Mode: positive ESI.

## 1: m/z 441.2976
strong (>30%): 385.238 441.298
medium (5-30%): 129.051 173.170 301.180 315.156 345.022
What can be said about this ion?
Tentative composition C26H42NaO4+. A better scan would help confirm this. RT 15.9 min.

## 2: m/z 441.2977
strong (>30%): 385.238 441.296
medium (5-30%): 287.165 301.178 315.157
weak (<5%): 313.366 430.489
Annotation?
Tentative composition C26H42NaO4+. A better scan would help confirm this. RT 15.8 min.

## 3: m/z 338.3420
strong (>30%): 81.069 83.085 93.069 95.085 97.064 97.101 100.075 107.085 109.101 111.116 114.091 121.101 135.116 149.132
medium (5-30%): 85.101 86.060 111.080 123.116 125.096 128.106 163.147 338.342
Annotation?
C22H44NO+; most likely C22H43NO as [M+H]+. No structure assigned. Likely class: Fatty Acyls. Confidence 0.96. RT 15.8 min.
Assigned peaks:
  81.069 C6H9+
  83.085 C6H11+
  85.101 C6H13+
  86.060 C4H8NO+
  93.069 C7H9+
  95.085 C7H11+
  97.064 C6H9O+
  97.101 C7H13+
  100.075 C5H10NO+
  107.085 C8H11+
  109.101 C8H13+
  111.080 C7H11O+
  111.116 C8H15+
  114.091 C6H12NO+
  121.101 C9H13+
  123.116 C9H15+
  125.096 C8H13O+
  128.106 C7H14NO+
  135.116 C10H15+
  149.132 C11H17+
  163.147 C12H19+
  338.342 precursor

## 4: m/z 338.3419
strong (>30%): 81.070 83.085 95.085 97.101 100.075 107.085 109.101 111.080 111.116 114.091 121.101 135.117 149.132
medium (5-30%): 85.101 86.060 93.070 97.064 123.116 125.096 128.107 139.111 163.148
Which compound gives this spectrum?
C22H44NO+; most likely C22H43NO as [M+H]+. No structure assigned. Confidence 0.97. RT 15.9 min.
Assigned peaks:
  81.070 C6H9+
  83.085 C6H11+
  85.101 C6H13+
  86.060 C4H8NO+
  93.070 C7H9+
  95.085 C7H11+
  97.064 C6H9O+
  97.101 C7H13+
  100.075 C5H10NO+
  107.085 C8H11+
  109.101 C8H13+
  111.080 C7H11O+
  111.116 C8H15+
  114.091 C6H12NO+
  121.101 C9H13+
  123.116 C9H15+
  125.096 C8H13O+
  128.107 C7H14NO+
  135.117 C10H15+
  139.111 C9H15O+
  149.132 C11H17+
  163.148 C12H19+

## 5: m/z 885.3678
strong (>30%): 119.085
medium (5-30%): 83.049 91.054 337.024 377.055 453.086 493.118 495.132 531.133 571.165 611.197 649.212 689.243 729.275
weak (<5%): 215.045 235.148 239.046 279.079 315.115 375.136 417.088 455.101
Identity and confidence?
Tentatively CC(C)(c1ccccc1)c1ccc(OP2(=O)OCC3(CO2)COP(=O)(Oc2ccc(C(C)(C)c4ccccc4)cc2C(C)(C)c2ccccc2)OC3)c(C(C)(C)c2ccccc2)c1 (C53H58O8P2, [M+H]+). Confidence 0.58. RT 15.8 min.
Assigned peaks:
  83.049 C5H7O+
  91.054 C7H7+
  119.085 C9H11+
  377.055 C21H14O5P+
  455.101 C20H25O8P2+
  493.118 C30H22O5P+
  495.132 C23H29O8P2+
  571.165 C36H28O5P+
  611.197 C39H32O5P+
  649.212 C42H34O5P+
  689.243 C45H38O5P+
Possible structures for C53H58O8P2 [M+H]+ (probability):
  0.58 CC(C)(c1ccccc1)c1ccc(OP2(=O)OCC3(CO2)COP(=O)(Oc2ccc(C(C)(C)c4ccccc4)cc2C(C)(C)c2ccccc2)OC3)c(C(C)(C)c2ccccc2)c1
  0.42 not listed

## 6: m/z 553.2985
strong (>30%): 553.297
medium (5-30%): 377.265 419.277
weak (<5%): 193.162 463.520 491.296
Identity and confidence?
Tentative composition C27H46NaO10+. Confidence 0.81. RT 15.9 min.
Assigned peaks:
  377.265 C21H38NaO4+
  419.277 C23H40NaO5+
  491.296 C26H44NaO7+ (loss of CH2O3)
  553.297 precursor

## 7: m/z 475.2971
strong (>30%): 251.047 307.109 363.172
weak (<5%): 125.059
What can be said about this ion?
C28H44O4P+; most likely C28H43O4P as [M+H]+. No structure assigned. Likely class: Organic phosphoric acids and derivatives. Confidence 0.87. RT 15.8 min.
Assigned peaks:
  251.047 C12H12O4P+
  307.109 C16H20O4P+
Possible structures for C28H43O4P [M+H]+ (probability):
  0.30 bis(2,4-ditert-butylphenyl) hydrogen phosphate, CC(C)(C)c1ccc(OP(=O)(O)Oc2ccc(C(C)(C)C)cc2C(C)(C)C)c(C(C)(C)C)c1
  0.07 bis(2,6-ditert-butylphenyl) hydrogen phosphate, CC(C)(C)c1cccc(C(C)(C)C)c1OP(=O)(O)Oc1c(C(C)(C)C)cccc1C(C)(C)C
  0.04 CC(C)(C)CC(C)(C)c1ccc(OP(=O)(O)Oc2ccc(C(C)(C)CC(C)(C)C)cc2)cc1
  0.03 bis(3,5-ditert-butylphenyl) hydrogen phosphate, CC(C)(C)c1cc(OP(=O)(O)Oc2cc(C(C)(C)C)cc(C(C)(C)C)c2)cc(C(C)(C)C)c1
  0.56 not listed

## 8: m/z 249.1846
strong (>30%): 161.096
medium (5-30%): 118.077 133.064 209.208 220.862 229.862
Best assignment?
C16H25O2+; most likely C16H24O2 as [M+H]+. No structure assigned. Likely class: Organooxygen compounds. Confidence 0.86. RT 15.8 min.
Assigned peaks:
  118.077 C9H10+•
  133.064 C9H9O+
  161.096 C11H13O+ (loss of C5H12O)

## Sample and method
Organism or sample type: Sorghum bicolor
Instrument: Orbitrap Fusion
Run details: method: HSS T3 reversed-phase LC, positive ESI, Orbitrap Fusion; material: root; strain: accession PI56
Project: Sorghum Root Metabolomics
Repository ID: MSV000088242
